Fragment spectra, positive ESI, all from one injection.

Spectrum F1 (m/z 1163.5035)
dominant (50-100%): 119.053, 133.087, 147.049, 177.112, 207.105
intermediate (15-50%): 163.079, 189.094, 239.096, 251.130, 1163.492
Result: No confident formula. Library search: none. RT = 9.8 min

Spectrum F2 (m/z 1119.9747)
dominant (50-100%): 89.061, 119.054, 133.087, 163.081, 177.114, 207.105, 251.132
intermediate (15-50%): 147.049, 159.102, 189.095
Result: Low-mass fragments fit 159.102 C8H15O3+, 89.061 C4H9O2+. No confident formula. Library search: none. RT = 9.8 min

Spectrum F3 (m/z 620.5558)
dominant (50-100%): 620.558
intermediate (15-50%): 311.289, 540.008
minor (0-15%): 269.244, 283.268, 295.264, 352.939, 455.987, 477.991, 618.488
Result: Ion formula probably C37H75NNaO4+. This ion alone may not settle the call. RT = 9.9 min

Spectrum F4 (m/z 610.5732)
dominant (50-100%): 283.265 [C18H35O2+]
intermediate (15-50%): 255.231 [C16H31O2+], 284.265, 311.297 [C20H39O2+]
minor (0-15%): 256.240, 281.247 [C18H33O2+], 309.277 [C20H37O2+], 608.960, 608.993, 610.576 [precursor]
Result: Ion formula probably C38H76NO4+. This scan alone may not settle the call. (p = 0.79). RT = 9.9 min.
Ranked candidates: 0.23 bis(2-hexadecanoyloxyethyl)-dimethylazanium, CCCCCCCCCCCCCCCC(=O)OCC[N+](C)(C)CCOC(=O)CCCCCCCCCCCCCCC as [M]+; 0.10 ethyl 12-[(Z)-octadec-9-enoyl]oxyoctadecanoate, CCCCCCCCC=CCCCCCCCC(=O)OC(CCCCCC)CCCCCCCCCCC(=O)OCC as [M+NH4]+; 0.04 ethyl (E)-18-octadecanoyloxyoctadec-9-enoate, CCCCCCCCCCCCCCCCCC(=O)OCCCCCCCCC=CCCCCCCCC(=O)OCC as [M+NH4]+; 0.63 something else

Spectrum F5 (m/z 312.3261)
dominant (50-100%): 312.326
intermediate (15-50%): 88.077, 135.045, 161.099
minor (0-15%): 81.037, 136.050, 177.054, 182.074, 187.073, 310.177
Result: Ion formula probably C20H42NO+. RT = 8.0 min

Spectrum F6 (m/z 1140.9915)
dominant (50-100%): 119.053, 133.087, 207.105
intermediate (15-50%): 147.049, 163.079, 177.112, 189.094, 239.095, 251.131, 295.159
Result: Low-mass fragments fit 133.087 C6H13O3+. No confident formula. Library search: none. RT = 9.9 min

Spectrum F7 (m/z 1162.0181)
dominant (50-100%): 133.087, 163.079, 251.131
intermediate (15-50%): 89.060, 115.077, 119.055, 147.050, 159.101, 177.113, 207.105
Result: Low-mass fragments fit 133.087 C6H13O3+, 89.060 C4H9O2+. No confident formula. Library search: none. RT = 9.4 min

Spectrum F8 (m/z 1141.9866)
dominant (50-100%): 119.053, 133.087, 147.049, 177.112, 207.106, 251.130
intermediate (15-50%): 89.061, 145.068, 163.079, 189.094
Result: Low-mass fragments fit 133.087 C6H13O3+. No confident formula. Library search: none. RT = 9.5 min

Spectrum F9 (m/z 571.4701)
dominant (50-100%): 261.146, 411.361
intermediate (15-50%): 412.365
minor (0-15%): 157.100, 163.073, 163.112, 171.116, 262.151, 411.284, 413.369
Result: Low-mass fragments fit 171.116 C13H15+, 163.112 C11H15O+. No confident formula. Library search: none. RT = 9.2 min

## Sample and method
Organism: Homo sapiens
Acquired on: maXis
Sample metadata: treatment: immunosuppressant therapy after organ transplant; extract: methanol 100%; clinical group: transplant recipients, chronic illness; material: hand skin swab; time: clinic visit; method: reverse phase C18, ESI positive, maXis Impact HD; side: Left
Dataset: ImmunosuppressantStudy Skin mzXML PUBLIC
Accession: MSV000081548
